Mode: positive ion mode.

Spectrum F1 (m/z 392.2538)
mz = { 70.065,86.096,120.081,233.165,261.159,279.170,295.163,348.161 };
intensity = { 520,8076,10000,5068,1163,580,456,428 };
assignment = ["C4H8N+","C5H12N+","C8H10N+","C14H21N2O+ (loss of C7H13NO3)","C15H21N2O2+ (loss of C6H13NO2)","C15H23N2O3+ (loss of C6H11NO)","",""]
Tentatively Leu-Ile-Phe, CCC(C)C(NC(=O)C(N)CC(C)C)C(=O)NC(Cc1ccccc1)C(=O)O or a related isomer (C21H33N3O4, [M+H]+). Class: Polypeptides. tR 3.4 min.
Candidates for C21H33N3O4 [M+H]+, with the chance of each: Leu-Leu-Phe, CC(C)CC(N)C(=O)NC(CC(C)C)C(=O)NC(Cc1ccccc1)C(=O)O (0.14); Ile-Leu-Phe, CCC(C)C(N)C(=O)NC(CC(C)C)C(=O)NC(Cc1ccccc1)C(=O)O (0.05); Ile-Ile-Phe, CCC(C)C(N)C(=O)NC(C(=O)NC(Cc1ccccc1)C(=O)O)C(C)CC (0.04); Leu-Ile-Phe, CCC(C)C(NC(=O)C(N)CC(C)C)C(=O)NC(Cc1ccccc1)C(=O)O (0.03); none of these (0.74)

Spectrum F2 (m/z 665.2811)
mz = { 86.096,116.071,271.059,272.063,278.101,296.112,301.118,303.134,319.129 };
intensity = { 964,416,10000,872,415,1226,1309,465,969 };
assignment = ["C5H12N+","C5H10NO2+","C15H11O5+","","","C14H18NO6+","C16H17N2O4+","C16H19N2O4+","C16H19N2O5+"]
Best ion formula, uncertain: C34H41N4O10+. A better scan would help confirm this. tR 3.5 min.

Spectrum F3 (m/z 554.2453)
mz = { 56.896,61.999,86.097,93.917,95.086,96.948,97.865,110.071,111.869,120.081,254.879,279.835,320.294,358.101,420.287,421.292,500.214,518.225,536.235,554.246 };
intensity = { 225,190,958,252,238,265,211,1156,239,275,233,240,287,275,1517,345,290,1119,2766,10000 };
Precursor loses H2O to 536.235, 2 H2O to 518.225, 3 H2O to 500.214. Low-mass fragments fit 120.081 C8H10N+, 110.071 C5H8N3+, 95.086 C7H11+, 86.097 C5H12N+. No formula scored well. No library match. tR 3.8 min.

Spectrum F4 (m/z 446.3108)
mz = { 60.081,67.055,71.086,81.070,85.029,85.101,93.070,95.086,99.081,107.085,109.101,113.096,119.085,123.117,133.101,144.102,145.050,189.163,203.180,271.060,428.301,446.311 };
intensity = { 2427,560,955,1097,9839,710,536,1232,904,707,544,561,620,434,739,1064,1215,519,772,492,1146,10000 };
assignment = ["C3H10N+","C5H7+","C5H11+","C6H9+","C4H5O2+","C6H13+","C7H9+","C7H11+","C6H11O+","C8H11+","C8H13+","C7H13O+","C9H11+","C9H15+","C10H13+","C7H14NO2+","C6H9O4+","C14H21+","C15H23+","","C23H42NO6+ (loss of H2O)","C23H44NO7+ (precursor)"]
Probably CAR 16:1;O3, C23H43NO7, as [M+H]+. tR 3.7 min.

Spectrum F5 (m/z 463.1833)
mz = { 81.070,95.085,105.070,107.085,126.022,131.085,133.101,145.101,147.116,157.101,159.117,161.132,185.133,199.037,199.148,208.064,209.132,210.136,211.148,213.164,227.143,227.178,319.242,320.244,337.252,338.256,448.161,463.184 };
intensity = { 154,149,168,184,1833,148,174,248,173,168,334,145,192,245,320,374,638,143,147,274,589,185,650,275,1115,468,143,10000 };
assignment = ["C6H9+","C7H11+","C8H9+","C8H11+","","C10H11+","C10H13+","C11H13+","C11H15+","C12H13+","C12H15+","C12H17+","C14H17+","C10H8NaO3+","C15H19+","C13H8N2O+•","C16H17+","","C16H19+","C16H21+","C16H19O+","C17H23+","","","","","","C24H28N2NaO6+ (precursor)"]
Likely Diferuloyl putrescine, COc1cc(C=CC(=O)NCCCCNC(=O)C=Cc2ccc(O)c(OC)c2)ccc1O (C24H28N2O6, [M+Na]+). Class: Cinnamic acids and derivatives. This ion alone may not settle the call. tR 3.7 min.

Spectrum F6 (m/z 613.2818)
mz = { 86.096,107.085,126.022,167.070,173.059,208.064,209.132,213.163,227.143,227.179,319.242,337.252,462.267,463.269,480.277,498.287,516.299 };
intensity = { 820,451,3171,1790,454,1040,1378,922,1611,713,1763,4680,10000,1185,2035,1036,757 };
assignment = ["C5H12N+","C8H11+","C2H8NO3S+","C9H11O3+","C11H9O2+","C7H14NO4S+","","C16H21+","C16H19O+","C17H23+","","","","","","","C26H46NO7S+ (loss of H3NO3S)"]
The ion is C26H49N2O10S2+. Class: Steroids and steroid derivatives. tR 3.6 min.

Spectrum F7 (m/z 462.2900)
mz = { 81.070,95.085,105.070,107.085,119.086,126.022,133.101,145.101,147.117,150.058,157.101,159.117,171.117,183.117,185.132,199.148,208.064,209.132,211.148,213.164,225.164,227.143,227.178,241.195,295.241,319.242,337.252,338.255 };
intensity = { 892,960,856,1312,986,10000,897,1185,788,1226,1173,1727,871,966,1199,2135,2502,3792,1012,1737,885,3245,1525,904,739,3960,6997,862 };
assignment = ["C6H9+","C7H11+","C8H9+","C8H11+","C9H11+","C2H8NO3S+","C10H13+","C11H13+","C11H15+","C5H12NO2S+","C12H13+","C12H15+","C13H15+","C14H15+","C14H17+","C15H19+","C7H14NO4S+","C16H17+","C16H19+","C16H21+","C17H21+","C16H19O+","C17H23+","C18H25+","C22H31+ (loss of CH13NO6S)","","",""]
Best ion formula, uncertain: C23H44NO6S+. A better scan would help confirm this. tR 3.6 min.

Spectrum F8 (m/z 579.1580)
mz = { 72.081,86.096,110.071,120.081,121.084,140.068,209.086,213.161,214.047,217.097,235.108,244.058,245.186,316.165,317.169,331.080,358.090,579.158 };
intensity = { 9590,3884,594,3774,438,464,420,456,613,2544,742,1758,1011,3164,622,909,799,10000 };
Low-mass fragments fit 120.081 C8H10N+, 110.071 C5H8N3+, 86.096 C5H12N+, 72.081 C4H10N+. No formula scored well. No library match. tR 3.7 min.

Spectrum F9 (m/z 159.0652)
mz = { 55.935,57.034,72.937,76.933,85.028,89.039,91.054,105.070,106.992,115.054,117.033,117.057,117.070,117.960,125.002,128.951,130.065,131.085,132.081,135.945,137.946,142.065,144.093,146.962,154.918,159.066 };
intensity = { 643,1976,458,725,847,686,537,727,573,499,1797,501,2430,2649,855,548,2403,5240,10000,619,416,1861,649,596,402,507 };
Best ion formula, uncertain: C7H11O4+. A better scan would help confirm this. tR 3.7 min.

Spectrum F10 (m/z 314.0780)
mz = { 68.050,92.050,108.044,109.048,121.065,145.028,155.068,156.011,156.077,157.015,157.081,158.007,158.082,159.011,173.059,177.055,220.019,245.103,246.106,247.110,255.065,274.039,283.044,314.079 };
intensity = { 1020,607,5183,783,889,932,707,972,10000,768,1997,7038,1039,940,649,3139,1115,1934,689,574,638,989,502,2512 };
Low-mass fragments fit 158.082 C7H12NO3+, 156.077 C6H10N3O2+, 121.065 C8H9O+, 108.044 C6H6NO+, 92.050 C6H6N+, 68.050 C4H6N+. No formula scored well. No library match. tR 3.7 min.

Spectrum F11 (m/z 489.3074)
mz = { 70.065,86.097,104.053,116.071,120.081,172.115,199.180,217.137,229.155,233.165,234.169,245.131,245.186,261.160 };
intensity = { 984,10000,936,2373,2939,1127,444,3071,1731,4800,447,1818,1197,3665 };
assignment = ["C4H8N+","C5H12N+","","C5H10NO2+","C8H10N+","","C11H23N2O+","","C11H21N2O3+","C14H21N2O+","","C19H17+","C12H25N2O3+","C15H21N2O2+"]
The ion is C26H41N4O5+. A better scan would help confirm this. tR 3.5 min.

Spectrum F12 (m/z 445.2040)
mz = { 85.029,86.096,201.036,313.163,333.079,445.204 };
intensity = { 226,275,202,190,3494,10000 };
assignment = ["C4H5O2+","","C6H10NaO6+","C14H26NaO6+ (loss of C5H8O4)","C11H18NaO10+ (loss of C8H16)","C19H34NaO10+ (precursor)"]
Tentatively 1-Octen-3-yl primeveroside, C=CC(CCCCC)OC1OC(COC2OCC(O)C(O)C2O)C(O)C(O)C1O or a related isomer (C19H34O10, [M+Na]+). Class: Fatty Acyls. A better scan would help confirm this. tR 3.5 min.
Candidates for C19H34O10 [M+Na]+, with the chance of each: 1-Octen-3-yl primeveroside, C=CC(CCCCC)OC1OC(COC2OCC(O)C(O)C2O)C(O)C(O)C1O (0.30); none of these (0.70)

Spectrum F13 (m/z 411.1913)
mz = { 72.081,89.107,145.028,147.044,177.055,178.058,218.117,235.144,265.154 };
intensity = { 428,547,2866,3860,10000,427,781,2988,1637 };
assignment = ["C4H10N+","C4H13N2+","C9H5O2+","C9H7O2+ coumaroyl acylium","C10H9O3+ feruloyl acylium","","C13H16NO2+ (*CCCCNC(=O)C=Cc1ccc(O)cc1)","C13H19N2O2+ (*NCCCCNC(=O)C=Cc1ccc(O)cc1)","C14H21N2O3+ (loss of C9H6O2)"]
Likely COc1cc(C=CC(=O)NCCCCNC(=O)C=Cc2ccc(O)cc2)ccc1O (C23H26N2O5, [M+H]+). Class: Cinnamic acids and derivatives. tR 3.6 min.
Candidates for C23H26N2O5 [M+H]+, with the chance of each: COc1cc(C=CC(=O)NCCCCNC(=O)C=Cc2ccc(O)cc2)ccc1O (0.73); Coumaroyl feruloylputrescine, COc1cc(C=CC(=O)N(CCCCN)C(=O)C=Cc2ccc(O)cc2)ccc1O (0.04); none of these (0.23)

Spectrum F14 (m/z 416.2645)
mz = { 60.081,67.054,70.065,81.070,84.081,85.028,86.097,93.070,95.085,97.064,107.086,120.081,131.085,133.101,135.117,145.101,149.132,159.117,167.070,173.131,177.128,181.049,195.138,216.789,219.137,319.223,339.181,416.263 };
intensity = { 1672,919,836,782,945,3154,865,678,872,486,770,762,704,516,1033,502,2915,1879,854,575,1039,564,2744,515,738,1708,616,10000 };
assignment = ["C3H10N+","C5H7+","C4H8N+","C6H9+","C5H10N+","C4H5O2+","C5H12N+","C7H9+","C7H11+","C6H9O+","C8H11+","C8H10N+","C10H11+","C10H13+","C10H15+","C11H13+","C11H17+","C12H15+","C9H11O3+","","C12H17O+","C9H9O4+","C12H19O2+","","C14H19O2+ (loss of C7H19NO5)","","C18H27O6+ (loss of C3H11NO)","C21H38NO7+ (precursor)"]
Best ion formula, uncertain: C21H38NO7+. This ion alone may not settle the call. tR 3.7 min.

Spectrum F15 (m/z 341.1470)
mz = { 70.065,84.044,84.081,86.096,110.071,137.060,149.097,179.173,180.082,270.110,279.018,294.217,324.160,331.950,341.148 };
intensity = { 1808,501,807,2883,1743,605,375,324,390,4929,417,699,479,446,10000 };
assignment = ["C4H8N+","C4H6NO+","C5H10N+","C5H12N+","","C8H9O2+","","","","C14H17NNaO3+ (loss of C3H5NO)","","","","","C17H22N2NaO4+ (precursor)"]
Best ion formula, uncertain: C17H22N2NaO4+. tR 3.5 min.

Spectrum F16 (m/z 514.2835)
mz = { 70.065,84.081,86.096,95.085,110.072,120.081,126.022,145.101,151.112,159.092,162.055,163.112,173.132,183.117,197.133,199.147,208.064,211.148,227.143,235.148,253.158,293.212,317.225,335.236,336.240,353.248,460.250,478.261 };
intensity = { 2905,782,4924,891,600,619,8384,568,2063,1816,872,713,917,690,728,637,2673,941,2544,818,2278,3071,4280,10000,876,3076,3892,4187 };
assignment = ["C4H8N+","C5H10N+","C5H12N+","C7H11+","","C8H10N+","C2H8NO3S+","C11H13+","C10H15O+","","C9H8NO2+","C11H15O+","C13H17+","C14H15+","C15H17+","C15H19+","C7H14NO4S+","C16H19+","C16H19O+","C18H19+","C18H21O+","C18H29O3+","C24H29+ (loss of C2H15NO7S)","C24H31O+ (loss of C2H13NO6S)","","C24H33O2+ (loss of C2H11NO5S)","C26H38NO4S+ (loss of 3 H2O)","C26H40NO5S+ (loss of 2 H2O)"]
[M+H]+ of C26H43NO7S; best candidate, uncertain: 7-oxo-taurodeoxycholate, CC(CCC(=O)NCCS(=O)(=O)O)C1CCC2C3C(=O)CC4CC(O)CCC4(C)C3CC(O)C12C. tR 3.5 min.
Candidates for C26H43NO7S [M+H]+, with the chance of each: 7-oxo-taurodeoxycholate, CC(CCC(=O)NCCS(=O)(=O)O)C1CCC2C3C(=O)CC4CC(O)CCC4(C)C3CC(O)C12C (0.51); none of these (0.49)

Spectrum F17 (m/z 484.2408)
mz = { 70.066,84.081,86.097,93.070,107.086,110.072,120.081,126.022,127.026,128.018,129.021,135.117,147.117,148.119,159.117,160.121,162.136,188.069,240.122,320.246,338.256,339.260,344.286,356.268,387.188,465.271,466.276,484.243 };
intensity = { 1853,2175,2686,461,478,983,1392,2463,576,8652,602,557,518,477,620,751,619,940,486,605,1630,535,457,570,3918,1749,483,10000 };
Low-mass fragments fit 159.117 C12H15+, 135.117 C10H15+, 120.081 C8H10N+, 110.072 C5H8N3+, 107.086 C8H11+, 93.070 C7H9+, 86.097 C5H12N+, 84.081 C5H10N+, 70.066 C4H8N+. No formula scored well. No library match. tR 3.7 min.

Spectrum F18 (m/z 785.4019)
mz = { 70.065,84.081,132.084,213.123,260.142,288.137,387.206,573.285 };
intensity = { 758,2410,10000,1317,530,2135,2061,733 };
assignment = ["C4H8N+","C5H10N+","C6H14NS+","","","","",""]
C38H57N8O8S+; most likely C38H56N8O8S as [M+H]+. No structure assigned. tR 3.6 min.
Candidates for C38H56N8O8S [M+H]+, with the chance of each: CSCCC(C(=O)NC(CCC(N)=O)C(=O)NC(C(=O)NC(Cc1c[nH]c2ccccc12)C(=O)N1CCCC1C(=O)N1CCCC1C(=O)O)C(C)C)N(C)C (in silico) (0.10); none of these (0.90)

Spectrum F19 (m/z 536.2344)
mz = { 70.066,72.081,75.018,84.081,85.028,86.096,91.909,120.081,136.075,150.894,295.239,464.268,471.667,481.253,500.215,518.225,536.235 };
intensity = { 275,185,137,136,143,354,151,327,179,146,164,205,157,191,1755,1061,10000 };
assignment = ["C4H8N+","C4H10N+","","C5H10N+","C4H5O2+","C5H12N+","","C8H10N+","C8H10NO+","","","","","","C24H30N5O7+ (loss of 2 H2O)","C24H32N5O8+ (loss of H2O)","C24H34N5O9+ (precursor)"]
Best ion formula, uncertain: C24H34N5O9+. tR 3.6 min.

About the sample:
Species: Mus musculus
Mass spectrometer: Q Exactive
Strain: C57BL/6N
Sleep: ad libitum
Latitude and longitude as deposited: 42.06 N, 87.67 W
Time: necropsy
Material: stool
Treatment: MV
Extract: methanol-water (1:1)
Method: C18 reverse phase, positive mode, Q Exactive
Study: ONR Primary - Stool
Tags: sleep, GNPS, ONR, Stool, Metabolomics
Repository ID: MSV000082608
